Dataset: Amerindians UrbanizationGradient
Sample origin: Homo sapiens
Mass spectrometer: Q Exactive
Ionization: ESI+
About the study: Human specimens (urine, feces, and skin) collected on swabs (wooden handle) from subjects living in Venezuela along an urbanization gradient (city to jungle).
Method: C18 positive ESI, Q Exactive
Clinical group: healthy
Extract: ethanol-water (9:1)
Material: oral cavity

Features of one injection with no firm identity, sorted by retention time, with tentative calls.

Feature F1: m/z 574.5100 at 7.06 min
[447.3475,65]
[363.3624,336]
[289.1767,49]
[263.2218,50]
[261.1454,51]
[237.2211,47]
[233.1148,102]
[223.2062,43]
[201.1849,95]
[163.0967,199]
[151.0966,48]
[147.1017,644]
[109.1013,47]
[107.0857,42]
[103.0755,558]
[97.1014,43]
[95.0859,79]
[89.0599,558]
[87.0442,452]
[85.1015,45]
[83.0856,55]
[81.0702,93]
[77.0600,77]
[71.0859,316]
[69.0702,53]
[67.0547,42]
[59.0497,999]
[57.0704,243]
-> By mass alone: 95.0859 C7H11+, 89.0599 C4H9O2+, 87.0442 C4H7O2+, 83.0856 C6H11+, 81.0702 C6H9+, 77.0600 C3H9O2+, 71.0859 C5H11+, 69.0702 C5H9+, 59.0497 C3H7O+, 57.0704 C4H9+. Formula: undetermined. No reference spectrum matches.

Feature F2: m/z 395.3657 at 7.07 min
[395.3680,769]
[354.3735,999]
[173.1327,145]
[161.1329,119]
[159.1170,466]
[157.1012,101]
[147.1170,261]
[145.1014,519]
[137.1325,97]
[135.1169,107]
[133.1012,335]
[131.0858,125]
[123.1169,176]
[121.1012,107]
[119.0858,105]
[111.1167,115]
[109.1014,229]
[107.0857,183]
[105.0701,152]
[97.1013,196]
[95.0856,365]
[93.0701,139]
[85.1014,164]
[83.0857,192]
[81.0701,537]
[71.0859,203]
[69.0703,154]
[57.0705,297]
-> C29H47+; most likely C29H50O2 as [M+H-2H2O]+. No structure assigned. Estimated probability 0.85.
Fragment ions: 395.3680 = C29H47+ (precursor); 173.1327 = C13H17+; 161.1329 = C12H17+; 159.1170 = C12H15+; 157.1012 = C12H13+; 147.1170 = C11H15+; 145.1014 = C11H13+; 137.1325 = C10H17+; 135.1169 = C10H15+; 131.0858 = C10H11+; 123.1169 = C9H15+; 119.0858 = C9H11+; 111.1167 = C8H15+; 109.1014 = C8H13+; 107.0857 = C8H11+; 105.0701 = C8H9+; 97.1013 = C7H13+; 95.0856 = C7H11+; 93.0701 = C7H9+; 85.1014 = C6H13+; 83.0857 = C6H11+; 81.0701 = C6H9+; 71.0859 = C5H11+; 69.0703 = C5H9+; 57.0705 = C4H9+

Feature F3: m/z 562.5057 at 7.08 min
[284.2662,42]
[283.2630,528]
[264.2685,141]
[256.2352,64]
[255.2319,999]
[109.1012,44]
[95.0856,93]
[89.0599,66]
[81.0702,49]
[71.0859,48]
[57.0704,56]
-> By mass alone: 95.0856 C7H11+, 89.0599 C4H9O2+, 57.0704 C4H9+. Ranked ion formulas (unconfirmed): C32H68NO6+ (88% of fragment height). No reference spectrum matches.

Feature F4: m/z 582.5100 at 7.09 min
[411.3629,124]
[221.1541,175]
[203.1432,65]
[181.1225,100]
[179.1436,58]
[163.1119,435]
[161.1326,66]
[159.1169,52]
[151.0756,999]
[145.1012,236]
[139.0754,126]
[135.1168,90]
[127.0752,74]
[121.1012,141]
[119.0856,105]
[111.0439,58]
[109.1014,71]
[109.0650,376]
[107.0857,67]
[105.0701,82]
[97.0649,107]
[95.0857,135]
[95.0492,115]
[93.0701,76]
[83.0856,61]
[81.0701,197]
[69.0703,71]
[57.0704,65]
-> Ranked ion formulas (unconfirmed): C35H68NO5+ (96% of fragment height). The first would be C35H64O5 as [M+NH4]+. Under C35H68NO5+: assigned ions: 221.1541 C14H21O2+, 203.1432 C14H19O+, 181.1225 C11H17O2+, 179.1436 C12H19O+, 163.1119 C11H15O+, 161.1326 C12H17+, 159.1169 C12H15+, 151.0756 C9H11O2+, 145.1012 C11H13+, 139.0754 C8H11O2+, 135.1168 C10H15+, 127.0752 C7H11O2+, 119.0856 C9H11+, 111.0439 C6H7O2+, 109.1014 C8H13+, 109.0650 C7H9O+, 107.0857 C8H11+, 105.0701 C8H9+, 97.0649 C6H9O+, 95.0857 C7H11+, 95.0492 C6H7O+, 93.0701 C7H9+, 83.0856 C6H11+, 81.0701 C6H9+, 69.0703 C5H9+, 57.0704 C4H9+. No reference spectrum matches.

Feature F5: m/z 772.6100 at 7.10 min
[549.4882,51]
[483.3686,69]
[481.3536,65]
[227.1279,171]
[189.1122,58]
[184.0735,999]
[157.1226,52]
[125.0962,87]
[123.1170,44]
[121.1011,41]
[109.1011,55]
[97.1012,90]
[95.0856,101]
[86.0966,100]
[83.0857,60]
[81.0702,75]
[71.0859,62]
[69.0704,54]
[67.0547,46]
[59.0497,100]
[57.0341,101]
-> By mass alone: 109.1011 C8H13+, 97.1012 C7H13+, 95.0856 C7H11+, 86.0966 C5H12N+, 83.0857 C6H11+, 81.0702 C6H9+, 71.0859 C5H11+, 69.0704 C5H9+, 59.0497 C3H7O+, 57.0341 C3H5O+. Formula: undetermined. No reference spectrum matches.

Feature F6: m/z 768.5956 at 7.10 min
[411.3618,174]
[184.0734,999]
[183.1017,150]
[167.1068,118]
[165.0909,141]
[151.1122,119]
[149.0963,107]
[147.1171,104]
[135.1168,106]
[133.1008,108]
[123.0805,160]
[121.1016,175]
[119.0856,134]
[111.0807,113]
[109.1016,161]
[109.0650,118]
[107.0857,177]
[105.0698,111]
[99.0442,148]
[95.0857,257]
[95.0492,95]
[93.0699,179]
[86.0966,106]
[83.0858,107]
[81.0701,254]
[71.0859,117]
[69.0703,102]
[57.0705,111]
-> Tentative composition C44H83NO7P+. Likely class: Glycerophospholipids. This scan alone may not settle the call. Estimated probability 0.85.
Fragment ions: 411.3618 = C29H47O+; 184.0734 = C5H15NO4P+; 183.1017 = C10H15O3+; 167.1068 = C10H15O2+; 165.0909 = C10H13O2+; 151.1122 = C10H15O+; 149.0963 = C10H13O+; 147.1171 = C11H15+; 135.1168 = C10H15+; 119.0856 = C9H11+; 111.0807 = C7H11O+; 109.1016 = C8H13+; 109.0650 = C7H9O+; 107.0857 = C8H11+; 105.0698 = C8H9+; 99.0442 = C5H7O2+; 95.0857 = C7H11+; 95.0492 = C6H7O+; 93.0699 = C7H9+; 86.0966 = C5H12N+; 83.0858 = C6H11+; 81.0701 = C6H9+; 71.0859 = C5H11+; 69.0703 = C5H9+; 57.0705 = C4H9+

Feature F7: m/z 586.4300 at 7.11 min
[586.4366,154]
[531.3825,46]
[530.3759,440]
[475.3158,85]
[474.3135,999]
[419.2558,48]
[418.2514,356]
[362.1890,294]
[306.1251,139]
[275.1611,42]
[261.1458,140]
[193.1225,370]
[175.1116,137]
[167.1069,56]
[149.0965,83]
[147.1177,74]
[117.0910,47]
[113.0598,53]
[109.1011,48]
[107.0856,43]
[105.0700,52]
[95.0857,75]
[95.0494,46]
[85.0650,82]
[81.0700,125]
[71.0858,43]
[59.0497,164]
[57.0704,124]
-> By mass alone: 149.0965 C10H13O+, 147.1177 C11H15+, 105.0700 C8H9+, 95.0857 C7H11+, 81.0700 C6H9+, 59.0497 C3H7O+, 57.0704 C4H9+. Formula: undetermined. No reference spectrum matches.

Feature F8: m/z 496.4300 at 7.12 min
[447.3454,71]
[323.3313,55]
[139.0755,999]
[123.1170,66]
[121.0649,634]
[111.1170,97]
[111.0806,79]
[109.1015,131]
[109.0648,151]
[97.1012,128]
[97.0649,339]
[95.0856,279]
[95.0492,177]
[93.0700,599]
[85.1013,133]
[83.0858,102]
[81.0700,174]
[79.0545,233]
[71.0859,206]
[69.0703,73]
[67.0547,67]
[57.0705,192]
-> By mass alone: 123.1170 C9H15+, 111.1170 C8H15+, 109.1015 C8H13+, 97.1012 C7H13+, 95.0856 C7H11+, 93.0700 C7H9+, 85.1013 C6H13+, 83.0858 C6H11+, 81.0700 C6H9+, 79.0545 C6H7+, 71.0859 C5H11+, 69.0703 C5H9+, 67.0547 C5H7+, 57.0705 C4H9+. Formula: undetermined. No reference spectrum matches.

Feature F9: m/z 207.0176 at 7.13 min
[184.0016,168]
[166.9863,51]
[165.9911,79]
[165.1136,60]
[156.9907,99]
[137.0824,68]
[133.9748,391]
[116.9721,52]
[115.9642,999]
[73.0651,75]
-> Reads as inorganic or metal-containing ion. Estimated probability 0.80.

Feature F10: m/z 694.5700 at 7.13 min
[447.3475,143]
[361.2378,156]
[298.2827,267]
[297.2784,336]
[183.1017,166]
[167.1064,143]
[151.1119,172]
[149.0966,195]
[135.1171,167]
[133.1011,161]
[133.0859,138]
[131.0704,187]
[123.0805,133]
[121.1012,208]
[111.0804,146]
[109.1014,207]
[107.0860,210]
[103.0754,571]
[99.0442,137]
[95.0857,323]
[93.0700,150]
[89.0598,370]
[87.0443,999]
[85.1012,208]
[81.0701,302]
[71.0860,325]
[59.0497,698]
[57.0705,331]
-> By mass alone: 149.0966 C10H13O+, 135.1171 C10H15+, 109.1014 C8H13+, 107.0860 C8H11+, 95.0857 C7H11+, 93.0700 C7H9+, 89.0598 C4H9O2+, 87.0443 C4H7O2+, 85.1012 C6H13+, 81.0701 C6H9+, 71.0860 C5H11+, 59.0497 C3H7O+, 57.0705 C4H9+. Formula: undetermined. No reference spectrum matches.

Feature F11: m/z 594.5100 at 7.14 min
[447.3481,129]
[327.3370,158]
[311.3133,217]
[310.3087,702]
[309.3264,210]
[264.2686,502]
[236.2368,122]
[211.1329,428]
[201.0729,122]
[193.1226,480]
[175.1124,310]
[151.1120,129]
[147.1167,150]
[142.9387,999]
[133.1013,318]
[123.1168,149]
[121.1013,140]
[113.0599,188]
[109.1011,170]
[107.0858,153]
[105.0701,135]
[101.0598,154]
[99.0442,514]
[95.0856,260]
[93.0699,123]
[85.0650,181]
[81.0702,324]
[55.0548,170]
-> Tentative composition C36H68NO5+. This scan alone may not settle the call. Estimated probability 0.70.
Fragment ions: 264.2686 = C18H34N+; 236.2368 = C16H30N+; 211.1329 = C12H19O3+; 193.1226 = C12H17O2+; 175.1124 = C12H15O+; 151.1120 = C10H15O+; 147.1167 = C11H15+; 123.1168 = C9H15+; 113.0599 = C6H9O2+; 109.1011 = C8H13+; 107.0858 = C8H11+; 105.0701 = C8H9+; 101.0598 = C5H9O2+; 99.0442 = C5H7O2+; 95.0856 = C7H11+; 93.0699 = C7H9+; 85.0650 = C5H9O+; 81.0702 = C6H9+; 55.0548 = C4H7+

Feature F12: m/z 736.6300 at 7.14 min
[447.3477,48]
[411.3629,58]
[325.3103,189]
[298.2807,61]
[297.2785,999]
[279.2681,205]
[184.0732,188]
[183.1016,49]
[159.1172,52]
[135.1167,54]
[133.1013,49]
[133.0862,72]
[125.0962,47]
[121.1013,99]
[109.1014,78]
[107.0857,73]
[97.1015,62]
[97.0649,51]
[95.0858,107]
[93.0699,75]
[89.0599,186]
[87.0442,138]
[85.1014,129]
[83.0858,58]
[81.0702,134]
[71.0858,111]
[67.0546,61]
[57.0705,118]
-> By mass alone: 159.1172 C12H15+, 135.1167 C10H15+, 109.1014 C8H13+, 107.0857 C8H11+, 97.1015 C7H13+, 95.0858 C7H11+, 93.0699 C7H9+, 89.0599 C4H9O2+, 87.0442 C4H7O2+, 85.1014 C6H13+, 83.0858 C6H11+, 81.0702 C6H9+, 71.0858 C5H11+, 67.0546 C5H7+, 57.0705 C4H9+. Ranked ion formulas (unconfirmed): C41H86NO9+ (93% of fragment height). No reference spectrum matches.

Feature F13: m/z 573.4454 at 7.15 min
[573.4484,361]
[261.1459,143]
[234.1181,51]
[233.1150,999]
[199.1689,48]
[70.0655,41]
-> Tentative composition C34H62NaO5+. This ion alone may not settle the call. Estimated probability 0.53.
Fragment ions: 573.4484 = C34H62NaO5+ (precursor); 261.1459 = C14H22NaO3+; 233.1150 = C12H18NaO3+; 199.1689 = C12H23O2+

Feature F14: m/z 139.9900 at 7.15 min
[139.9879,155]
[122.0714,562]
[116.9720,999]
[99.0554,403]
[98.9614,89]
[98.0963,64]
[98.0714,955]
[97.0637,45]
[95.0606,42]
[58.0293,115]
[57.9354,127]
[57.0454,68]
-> Formula: undetermined. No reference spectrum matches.

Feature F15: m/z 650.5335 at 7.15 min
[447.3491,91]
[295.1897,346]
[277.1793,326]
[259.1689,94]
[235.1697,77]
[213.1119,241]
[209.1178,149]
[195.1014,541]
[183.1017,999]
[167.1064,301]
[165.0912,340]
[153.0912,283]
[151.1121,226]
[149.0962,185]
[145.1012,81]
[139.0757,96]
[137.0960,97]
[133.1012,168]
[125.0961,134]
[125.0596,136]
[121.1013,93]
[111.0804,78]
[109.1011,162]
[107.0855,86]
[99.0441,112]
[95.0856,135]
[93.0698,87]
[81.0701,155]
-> By mass alone: 145.1012 C11H13+, 109.1011 C8H13+, 107.0855 C8H11+, 95.0856 C7H11+, 93.0698 C7H9+, 81.0701 C6H9+. Ranked ion formulas (unconfirmed): C39H72NO6+ (100% of fragment height). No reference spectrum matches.
